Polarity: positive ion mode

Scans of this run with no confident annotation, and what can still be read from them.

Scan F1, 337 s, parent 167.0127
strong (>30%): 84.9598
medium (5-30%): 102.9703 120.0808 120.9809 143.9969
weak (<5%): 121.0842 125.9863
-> Reads as calcium adduct ion (CaC5H7N2O2+).

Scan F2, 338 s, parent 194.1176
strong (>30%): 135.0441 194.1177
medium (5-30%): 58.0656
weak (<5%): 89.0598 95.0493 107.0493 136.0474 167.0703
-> Peaks explained: 135.0441 C8H7O2+, 107.0493 C7H7O+, 58.0656 C3H8N+. [M]+ of C11H16NO2; best candidate, uncertain: (4-carboxyphenyl)methyl-trimethylazanium, C[N+](C)(C)Cc1ccc(C(=O)O)cc1.
Possible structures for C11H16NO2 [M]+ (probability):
(4-carboxyphenyl)methyl-trimethylazanium, C[N+](C)(C)Cc1ccc(C(=O)O)cc1 (58%)
(3-carboxyphenyl)methyl-trimethylazanium, C[N+](C)(C)Cc1cccc(C(=O)O)c1 (6%)
other (36%)

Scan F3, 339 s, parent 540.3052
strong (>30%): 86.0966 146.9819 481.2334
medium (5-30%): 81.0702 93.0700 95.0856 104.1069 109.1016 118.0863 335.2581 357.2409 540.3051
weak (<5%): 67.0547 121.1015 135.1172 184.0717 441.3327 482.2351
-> Fragment formulas: 481.2334 C23H39NaO7P+, 146.9819 C2H5NaO4P+, 86.0966 C5H12N+. Tentatively the lipid LPC 18:3 (C26H48NO7P, [M+Na]+).

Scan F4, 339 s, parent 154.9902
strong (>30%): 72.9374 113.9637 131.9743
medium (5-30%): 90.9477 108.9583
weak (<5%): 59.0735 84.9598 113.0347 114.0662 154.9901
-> Reads as inorganic or metal-containing ion.

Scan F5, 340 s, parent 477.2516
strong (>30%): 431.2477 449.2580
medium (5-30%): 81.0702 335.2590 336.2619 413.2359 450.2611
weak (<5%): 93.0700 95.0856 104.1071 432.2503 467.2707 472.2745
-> Tentative formulas, best first: C25H38N2O5P+ (84% of fragment height). Top candidate: [M+H]+ of C25H37N2O5P. Under C25H38N2O5P+: fragments: 449.2580 C24H38N2O4P+, 431.2477 C24H36N2O3P+, 81.0702 C6H9+. Neutral losses: CO to 449.2580, CH2O2 to 431.2477, CH2O2 + H2O to 413.2359.

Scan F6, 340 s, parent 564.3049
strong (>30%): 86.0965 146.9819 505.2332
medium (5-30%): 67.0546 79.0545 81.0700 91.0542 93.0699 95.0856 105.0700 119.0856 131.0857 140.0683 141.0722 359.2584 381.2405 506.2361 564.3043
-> Peaks explained: 505.2332 C25H39NaO7P+, 146.9819 C2H5NaO4P+, 140.0683 C5H11NNaO2+, 93.0699 C7H9+, 86.0965 C5H12N+, 79.0545 C6H7+. Likely the lipid LPC 20:5 (C28H48NO7P, [M+Na]+).

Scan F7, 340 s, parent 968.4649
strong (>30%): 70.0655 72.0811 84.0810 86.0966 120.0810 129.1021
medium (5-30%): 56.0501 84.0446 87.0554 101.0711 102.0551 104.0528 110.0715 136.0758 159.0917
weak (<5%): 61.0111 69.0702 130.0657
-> By mass alone: 129.1021 C6H13N2O+, 120.0810 C8H10N+, 110.0715 C5H8N3+, 86.0966 C5H12N+, 84.0810 C5H10N+, 84.0446 C4H6NO+, 72.0811 C4H10N+, 70.0655 C4H8N+. Possible markers: 120.0810 (phenylalanine immonium), 110.0715 (histidine immonium), 86.0966 (leucine or isoleucine immonium).

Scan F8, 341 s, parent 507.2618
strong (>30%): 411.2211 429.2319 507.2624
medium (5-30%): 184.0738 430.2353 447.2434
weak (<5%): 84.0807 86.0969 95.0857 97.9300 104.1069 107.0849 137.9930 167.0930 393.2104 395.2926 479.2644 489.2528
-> Tentative formulas, best first: C31H36N2NaO3+ (82% of fragment height). By mass alone: 104.1069 C5H14NO+.
